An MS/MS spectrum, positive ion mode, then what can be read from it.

{"spectrumId": 1, "precursor": 730.4872, "z": "1+", "mzs": [163.1118, 323.1490, 379.2119, 415.1755, 471.1946, 489.2122, 527.2563, 573.4889, 583.3279, 601.5176], "intensities": [352, 1000, 743, 255, 369, 243, 203, 454, 219, 391], "ann": ["C11H15O+", "C17H23O6+", "C21H31O6+", "C23H27O7+", "", "C26H33O9+", "", "C37H65O4+", "", ""]}
Assignment: Likely formula C42H64O9 ([M+NH4]+, ion C42H68NO9+). A better scan would help confirm this. Retention time: 343 s.
Candidates for C42H64O9 [M+NH4]+, with the chance of each: CCC(=O)OCC(CO)(COC(=O)CCc1cc(C(C)(C)C)c(O)c(C(C)(C)C)c1)COC(=O)CCc1cc(C(C)(C)C)c(O)c(C(C)(C)C)c1 (in silico): 9% | CC(C)(C)c1cc(CCC(=O)OCC(CO)(COCC2CO2)COC(=O)CCc2cc(C(C)(C)C)c(O)c(C(C)(C)C)c2)cc(C(C)(C)C)c1O (in silico): 7% | not listed: 84%

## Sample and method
Organism or sample type: Cucumis melo
MS platform: Q Exactive
Material: stem 3
Treatment: uninoculated control
Study: bacterized plants
